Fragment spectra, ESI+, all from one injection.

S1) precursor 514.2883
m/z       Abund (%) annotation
55.0547   4
69.0338   31        C4H5O+
70.0654   68        C4H8N+
72.0811   27        C4H10N+
73.0287   5         C3H5O2+
83.0493   18        C5H7O+
86.0965   11        C5H12N+
87.0441   59        C4H7O2+
89.0597   73        C4H9O2+
99.0441   8         C5H7O2+
111.0442  33        C6H7O2+
129.1024  4         C6H13N2O+
131.0706  12        C6H11O3+
133.0862  39        C6H13O3+
151.0966  6         C6H15O4+
155.0704  7         C8H11O3+
159.0765  6         C6H11N2O3+
175.0967  5         C8H15O4+
177.1125  5         C8H17O4+
183.1495  5         C10H19N2O+
187.0716  6         C7H11N2O4+
195.1227  4         C8H19O5+
229.1547  100       C11H21N2O3+
230.1583  11
241.1180  4
243.1225  4
285.1207  5
499.2747  6
Identity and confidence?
C23H40N5O8+; most likely C23H39N5O8 as [M+H]+. No structure assigned. This scan alone may not settle the call. Confidence 0.81. Observed at 2.6 min.

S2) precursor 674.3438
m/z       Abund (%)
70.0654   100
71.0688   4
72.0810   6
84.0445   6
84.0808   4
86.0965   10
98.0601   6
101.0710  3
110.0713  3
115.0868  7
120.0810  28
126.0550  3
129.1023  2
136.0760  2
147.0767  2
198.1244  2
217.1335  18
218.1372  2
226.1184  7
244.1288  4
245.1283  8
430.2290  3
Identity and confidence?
Fragments with one fitting formula: 120.0810 C8H10N+, 115.0868 C5H11N2O+, 98.0601 C5H8NO+, 86.0965 C5H12N+, 84.0445 C4H6NO+, 72.0810 C4H10N+, 70.0654 C4H8N+. Possible markers: 120.0810 (phenylalanine immonium), 70.0654 (proline immonium). Tentative formulas, best first: C38H48N3O8+ 0.09. Observed at 2.6 min.

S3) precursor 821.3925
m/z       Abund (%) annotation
70.0654   100       C4H8N+
71.0688   4
72.0810   6         C4H10N+
84.0444   6         C4H6NO+
84.0809   5         C5H10N+
86.0966   15        C5H12N+
95.0889   4
110.0713  6         C5H8N3+
122.0602  7         C7H8NO+
126.0551  4         C6H8NO2+
129.1025  8         C6H13N2O+
150.0912  6         C9H12NO+
152.0710  5         C8H10NO2+
180.1023  10        C10H14NO2+
203.1028  4
216.1232  13        C10H18NO4+
217.1336  12        C13H17N2O+
221.1283  14        C12H17N2O2+
223.1442  5         C12H19N2O2+
245.1132  98        C10H17N2O5+
246.1166  9
249.1234  13        C13H17N2O3+
251.1389  18        C13H19N2O3+
261.1237  12        C14H17N2O3+
279.1334  15        C14H19N2O4+
287.1599  5         C13H23N2O5+
297.1444  7         C14H21N2O5+
498.1861  4
Identity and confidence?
Best ion formula, uncertain: C38H57N6O14+. Confidence 0.72. Observed at 2.6 min.

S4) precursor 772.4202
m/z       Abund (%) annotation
70.0291   17        C3H4NO+
70.0654   82        C4H8N+
72.0810   100       C4H10N+
84.0445   24        C4H6NO+
84.0809   9         C5H10N+
86.0965   89        C5H12N+
87.0554   10        C3H7N2O+
91.8894   8
101.0711  13        C4H9N2O+
102.0549  10        C4H8NO2+
129.0662  16        C5H9N2O2+
129.1024  24        C6H13N2O+
132.0771  8         C4H10N3O2+
132.1022  17        C6H14NO2+
133.0611  35        C4H9N2O3+
143.1182  7         C7H15N2O+
147.0764  16        C5H11N2O3+
171.1130  19        C8H15N2O2+
198.0877  15        C8H12N3O3+
212.1033  8         C9H14N3O3+
215.1392  9         C10H19N2O3+
216.0979  9         C8H14N3O4+
226.0823  12        C9H12N3O4+
241.0817  11        C10H13N2O5+
243.1092  9         C9H15N4O4+
243.1338  35        C11H19N2O4+
244.0927  28        C9H14N3O5+
317.1457  12
Annotation?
Best ion formula, uncertain: C33H58N9O12+. Confidence 0.59. Observed at 2.6 min.

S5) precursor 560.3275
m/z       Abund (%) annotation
56.0499   6
69.0338   9         C4H5O+
70.0654   50
73.0286   4
83.0493   6         C5H7O+
87.0441   24        C4H7O2+
89.0597   60        C4H9O2+
90.0631   3
99.0441   21        C5H7O2+
104.0529  27
111.0442  11        C6H7O2+
125.0599  5         C7H9O2+
130.0865  3
131.0706  3
133.0862  31        C6H13O3+
137.0601  3
141.0661  3
155.0704  10        C8H11O3+
157.0971  2
173.0810  4
175.1079  4
177.1123  4
183.1495  2
185.0923  14
203.1029  4
229.1546  100
316.1324  3
360.1952  6
Best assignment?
Composition C24H50NO13+; not identified further. This scan alone may not settle the call. Confidence 0.97. Observed at 2.6 min.

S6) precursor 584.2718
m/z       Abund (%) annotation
70.0654   100       C4H8N+
72.0811   28        C4H10N+
84.0445   11        C4H6NO+
84.0808   20        C5H10N+
86.0965   62        C5H12N+
102.0551  9         C4H8NO2+
110.0713  20        C5H8N3+
120.0809  13        C8H10N+
129.1023  13        C6H13N2O+
130.0502  9         C5H8NO3+
147.0767  14        C5H11N2O3+
169.1337  12        C9H17N2O+
183.1129  11        C9H15N2O2+
183.1494  10        C10H19N2O+
197.0924  15        C9H13N2O3+
197.1289  10        C10H17N2O2+
199.0693  10        C6H12N2NaO4+
244.1288  23        C10H18N3O4+
251.1366  9         C11H20N2NaO3+
269.0928  9
284.1039  14
286.0834  14
330.1091  28
383.1360  13        C14H24N4NaO5S+
427.1623  33        C16H28N4NaO6S+ loss of C8H15NO2
471.1875  27        C18H32N4NaO7S+ loss of C6H11NO
540.2478  12
584.2719  46        precursor
Best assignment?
C24H43N5NaO8S+; most likely C24H43N5O8S as [M+Na]+. No structure assigned. This ion alone may not settle the call. Confidence 0.89. Observed at 2.7 min.

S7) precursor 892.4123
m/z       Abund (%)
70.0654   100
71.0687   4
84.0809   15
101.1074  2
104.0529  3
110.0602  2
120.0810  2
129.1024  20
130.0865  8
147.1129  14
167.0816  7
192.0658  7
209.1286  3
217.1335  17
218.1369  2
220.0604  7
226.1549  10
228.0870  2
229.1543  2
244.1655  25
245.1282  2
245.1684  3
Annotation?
Fragments with one fitting formula: 167.0816 C8H11N2O2+, 147.1129 C6H15N2O2+, 130.0865 C6H12NO2+, 129.1024 C6H13N2O+, 84.0809 C5H10N+, 70.0654 C4H8N+. Possible markers: 84.0809 (lysine or pipecolate immonium), 70.0654 (proline immonium). Observed at 2.7 min.

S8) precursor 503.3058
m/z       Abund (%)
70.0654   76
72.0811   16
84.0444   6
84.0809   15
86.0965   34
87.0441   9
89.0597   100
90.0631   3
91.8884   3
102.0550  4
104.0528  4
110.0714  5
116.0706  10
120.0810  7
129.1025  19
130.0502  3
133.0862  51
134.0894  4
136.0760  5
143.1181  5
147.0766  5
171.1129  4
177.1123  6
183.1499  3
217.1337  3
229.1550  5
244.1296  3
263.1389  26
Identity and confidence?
Fragments with one fitting formula: 147.0766 C5H11N2O3+, 143.1181 C7H15N2O+, 133.0862 C6H13O3+, 129.1025 C6H13N2O+, 120.0810 C8H10N+, 116.0706 C5H10NO2+, 89.0597 C4H9O2+, 87.0441 C4H7O2+, 86.0965 C5H12N+, 84.0809 C5H10N+, 84.0444 C4H6NO+, 72.0811 C4H10N+, 70.0654 C4H8N+. Possible markers: 133.0862 (polyethylene glycol unit), 89.0597 (polyethylene glycol unit), 86.0965 (leucine or isoleucine immonium). Observed at 2.7 min.

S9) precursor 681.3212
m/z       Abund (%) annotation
55.0547   5         C4H7+
70.0654   100       C4H8N+
71.0688   5
72.0810   27        C4H10N+
84.0444   15        C4H6NO+
84.0808   16        C5H10N+
86.0965   37        C5H12N+
89.0597   6
91.8893   16
96.0445   4         C5H6NO+
101.0710  5         C4H9N2O+
102.0550  6         C4H8NO2+
110.0714  17        C5H8N3+
117.0183  6         C4H5O4+
120.0810  9         C8H10N+
129.1025  18        C6H13N2O+
147.0766  4         C5H11N2O3+
155.0820  4         C7H11N2O2+
183.1133  4         C9H15N2O2+
215.1387  4         C10H19N2O3+
217.1184  6         C9H17N2O4+
244.1289  7         C10H18N3O4+
314.1723  4
377.1274  4         C11H22N4NaO9+
409.2207  13
552.2797  7         C27H39N5NaO6+ loss of C5H7NO3
589.9386  5
681.3240  5         precursor
What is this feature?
[M+Na]+ of C32H46N6O9; a weak lead is CC(NC(=O)C(N)C(C)C)C(=O)N1CCCC1C(=O)NC(Cc1ccccc1)C(=O)N1CCCC1C(=O)NC(CCC(=O)O)C(=O)O or something close to it. Likely class: Carboxylic acids and derivatives. This ion alone may not settle the call. Confidence 0.69. Observed at 2.7 min.

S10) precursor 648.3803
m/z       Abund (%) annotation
69.0338   6         C4H5O+
70.0654   69
72.0810   12
73.0287   8         C3H5O2+
83.0492   8         C5H7O+
84.0446   5
84.0809   10
86.0965   22
87.0441   22        C4H7O2+
89.0597   100       C4H9O2+
95.0492   5         C6H7O+
99.0441   22        C5H7O2+
110.0714  5
111.0442  10        C6H7O2+
129.0549  8         C6H9O3+
129.1024  22
131.0706  4         C6H11O3+
133.0862  53        C6H13O3+
136.0760  17
155.0704  15        C8H11O3+
173.0811  8         C8H13O4+
177.1123  9         C8H17O4+
183.1497  7
203.1031  18
209.1034  10
211.1445  5
230.1132  11
322.1872  5         C14H28NO7+
Which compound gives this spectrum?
Best ion formula, uncertain: C28H58NO15+. This scan alone may not settle the call. Confidence 0.86. Observed at 2.7 min.

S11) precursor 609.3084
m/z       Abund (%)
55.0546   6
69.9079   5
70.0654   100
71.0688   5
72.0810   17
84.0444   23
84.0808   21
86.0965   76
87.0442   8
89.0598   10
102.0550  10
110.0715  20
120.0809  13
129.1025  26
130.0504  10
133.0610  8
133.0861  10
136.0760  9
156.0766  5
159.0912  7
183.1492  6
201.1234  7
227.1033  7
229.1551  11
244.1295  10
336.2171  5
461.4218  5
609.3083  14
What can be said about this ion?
Fragments with one fitting formula: 156.0766 C6H10N3O2+, 136.0760 C8H10NO+, 133.0861 C6H13O3+, 130.0504 C5H8NO3+, 129.1025 C6H13N2O+, 120.0809 C8H10N+, 110.0715 C5H8N3+, 102.0550 C4H8NO2+, 89.0598 C4H9O2+, 87.0442 C4H7O2+, 86.0965 C5H12N+, 84.0808 C5H10N+, 84.0444 C4H6NO+, 72.0810 C4H10N+, 70.0654 C4H8N+, 55.0546 C4H7+. Possible markers: 110.0715 (histidine immonium), 86.0965 (leucine or isoleucine immonium), 84.0808 (lysine or pipecolate immonium). Observed at 2.7 min.

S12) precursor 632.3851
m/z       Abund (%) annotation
70.0654   100
72.0810   24
74.0602   5
84.0445   15
84.0809   17
86.0965   43
87.0441   12        C4H7O2+
89.0597   35        C4H9O2+
91.8897   7
99.0441   9         C5H7O2+
101.0711  9
102.0550  11
110.0714  9
111.0441  7         C6H7O2+
120.0809  10
129.1024  16
130.0502  8
133.0863  18        C6H13O3+
136.0758  6
147.0767  7
155.0703  5         C8H11O3+
169.1336  8
183.1493  10
197.1290  7
215.1389  6
226.1185  5
229.1546  16
243.1339  5
Identity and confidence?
Best ion formula, uncertain: C28H58NO14+. The call may need more than this one scan. Confidence 0.57. Observed at 2.7 min.

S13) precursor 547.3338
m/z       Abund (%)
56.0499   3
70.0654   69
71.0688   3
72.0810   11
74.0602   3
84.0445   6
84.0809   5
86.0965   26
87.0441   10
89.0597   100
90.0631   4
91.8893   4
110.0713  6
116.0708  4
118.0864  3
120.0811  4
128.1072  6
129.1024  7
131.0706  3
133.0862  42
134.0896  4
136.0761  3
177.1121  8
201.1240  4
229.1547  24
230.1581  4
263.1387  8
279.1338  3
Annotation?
Fragments with one fitting formula: 133.0862 C6H13O3+, 129.1024 C6H13N2O+, 128.1072 C7H14NO+, 110.0713 C5H8N3+, 89.0597 C4H9O2+, 87.0441 C4H7O2+, 86.0965 C5H12N+, 84.0809 C5H10N+, 84.0445 C4H6NO+, 72.0810 C4H10N+, 70.0654 C4H8N+. Possible markers: 133.0862 (polyethylene glycol unit), 89.0597 (polyethylene glycol unit), 86.0965 (leucine or isoleucine immonium). Tentative formulas, best first: C25H47N4O9+ 0.12. Observed at 2.7 min.

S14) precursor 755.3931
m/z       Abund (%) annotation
70.0654   100       C4H8N+
71.0687   7
86.0965   36        C5H12N+
87.0999   2
115.0867  12        C5H11N2O+
125.0711  2
167.0816  13        C8H11N2O2+
183.1495  3
184.1083  10        C8H14N3O2+
195.0767  5         C9H11N2O3+
212.1031  51        C9H14N3O3+
213.1069  4
226.1185  11        C10H16N3O3+
227.1224  4
229.1546  68        C11H21N2O3+
230.1581  8
301.1507  2
440.2501  10
441.2537  3
Which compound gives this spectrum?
C33H55N8O12+; most likely C33H54N8O12 as [M+H]+. No structure assigned. Confidence 0.86. Observed at 2.7 min.

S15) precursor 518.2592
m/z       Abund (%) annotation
56.0500   3
70.0654   31        C4H8N+
72.0810   9         C4H10N+
84.0445   7         C4H6NO+
84.0809   4         C5H10N+
86.0965   28        C5H12N+
87.0441   5         C4H7O2+
89.0597   35        C4H9O2+
102.0550  13        C4H8NO2+
110.0713  3
129.1024  4
133.0862  23        C6H13O3+
153.1023  9         C8H13N2O+
154.1058  3
177.1124  4
201.1060  4
209.0536  8         C7H10N2NaO4+
229.1009  4
229.1546  4         C11H21N2O3+
251.1364  3
306.1059  100       C12H17N3NaO5+
307.1095  11
373.1847  21        C17H26N4NaO4+ loss of C6H11NO3
374.1883  5
401.1794  3
419.1898  69        C18H28N4NaO6+ loss of C5H9NO
420.1929  13
518.2595  64        precursor
Identity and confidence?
C23H37N5NaO7+; most likely C23H37N5O7 as [M+Na]+. No structure assigned. Confidence 0.74. Observed at 2.7 min.

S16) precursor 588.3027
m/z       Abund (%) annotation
69.0338   2
70.0654   100       C4H8N+
71.0688   3
72.0811   8         C4H10N+
84.0445   2
84.0809   2
86.0965   11        C5H12N+
87.0441   3
89.0597   5
102.0551  3
110.0714  9         C5H8N3+
120.0809  12        C8H10N+
133.0862  2
166.0864  18        C9H12NO2+
169.1336  55        C9H17N2O+
170.1370  5
181.0972  7         C9H13N2O2+
183.1494  4
197.1289  26        C10H17N2O2+
198.1323  2
209.0922  8         C10H13N2O3+
263.1389  29        C14H19N2O3+
264.1425  4
326.1709  17        C15H24N3O5+
327.1746  2
What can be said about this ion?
[M+H]+ of C29H41N5O8; a weak lead is CC(C)C(NC(=O)C1CCCN1)C(=O)NC(CCC(=O)O)C(=O)N1CCCC1C(=O)NC(Cc1ccccc1)C(=O)O or something close to it. Confidence 0.52. Observed at 2.7 min.
Ranked candidates for C29H41N5O8 [M+H]+: CC(C)C(NC(=O)C1CCCN1)C(=O)NC(CCC(=O)O)C(=O)N1CCCC1C(=O)NC(Cc1ccccc1)C(=O)O (0.39); CC(C)C(N)C(=O)N1CCCC1C(=O)NC(CCC(=O)O)C(=O)N1CCCC1C(=O)NC(Cc1ccccc1)C(=O)O (in silico) (0.06); none of these (0.55)

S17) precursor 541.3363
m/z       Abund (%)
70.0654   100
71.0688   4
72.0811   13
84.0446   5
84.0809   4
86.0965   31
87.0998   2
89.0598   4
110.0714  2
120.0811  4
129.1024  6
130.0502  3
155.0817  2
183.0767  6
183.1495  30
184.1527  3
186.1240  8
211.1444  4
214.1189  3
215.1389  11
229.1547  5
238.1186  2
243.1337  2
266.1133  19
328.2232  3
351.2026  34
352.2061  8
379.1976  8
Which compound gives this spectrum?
Fragments with one fitting formula: 129.1024 C6H13N2O+, 86.0965 C5H12N+, 72.0811 C4H10N+, 70.0654 C4H8N+. Possible markers: 86.0965 (leucine or isoleucine immonium), 70.0654 (proline immonium). Observed at 2.8 min.

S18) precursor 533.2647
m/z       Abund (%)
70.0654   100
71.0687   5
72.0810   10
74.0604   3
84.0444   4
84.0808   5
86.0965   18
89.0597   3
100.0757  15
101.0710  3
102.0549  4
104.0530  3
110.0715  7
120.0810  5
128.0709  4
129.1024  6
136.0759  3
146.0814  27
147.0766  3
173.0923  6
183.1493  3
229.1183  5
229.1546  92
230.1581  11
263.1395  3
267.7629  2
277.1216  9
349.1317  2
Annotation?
Tentative formulas, best first: C31H37N2O6+ 0.52. Assuming C31H37N2O6+: fragment formulas: 277.1216 C19H17O2+, 229.1546 C11H21N2O3+, 229.1183 C10H17N2O4+, 173.0923 C7H13N2O3+, 146.0814 C6H12NO3+, 129.1024 C6H13N2O+, 120.0810 C8H10N+, 100.0757 C5H10NO+, 86.0965 C5H12N+, 84.0808 C5H10N+, 72.0810 C4H10N+, 70.0654 C4H8N+. Observed at 2.8 min.

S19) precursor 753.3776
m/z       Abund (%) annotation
70.0654   100       C4H8N+
71.0687   4
72.0810   5         C4H10N+
84.0444   4
86.0965   16        C5H12N+
101.0710  2
115.0867  36        C5H11N2O+
118.0864  4
147.0766  3
183.1497  2
198.1240  8         C9H16N3O2+
209.0921  2
212.1031  4
226.1185  55        C10H16N3O3+
227.1219  5
229.1181  2
229.1547  4         C11H21N2O3+
241.0819  2
244.1291  4         C10H18N3O4+
258.1080  2
327.1661  2
338.1347  2
355.1611  14
356.1644  2
455.2124  2
472.2398  7
Identity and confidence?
C33H53N8O12+; most likely C33H52N8O12 as [M+H]+. No structure assigned. Confidence 0.78. Observed at 2.8 min.
Ranked candidates for C33H52N8O12 [M+H]+: CC(C)CC(NC(=O)CNC(=O)C1CCC(=O)N1)C(=O)N1CCCC1C(=O)NC(CCC(N)=O)C(=O)NC(CCC(=O)O)C(=O)NC(C(=O)O)C(C)C (in silico) (0.06); CCC(C)C(NC(=O)CNC(=O)C1CCC(=O)N1)C(=O)N1CCCC1C(=O)NC(CCC(N)=O)C(=O)NC(CCC(=O)O)C(=O)NC(C(=O)O)C(C)C (in silico) (0.04); none of these (0.90)

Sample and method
Organism or sample type: Lactobacillus plantarum
Mass spectrometer: Q Exactive
Preparation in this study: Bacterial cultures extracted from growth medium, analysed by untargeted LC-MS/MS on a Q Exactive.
Material: bacterial culture
Treatment: no bile acids (control)
Strain: G000203855 | Lactiplantibacillus plantarum ATCC BAA 793
Time: 72 h
Title: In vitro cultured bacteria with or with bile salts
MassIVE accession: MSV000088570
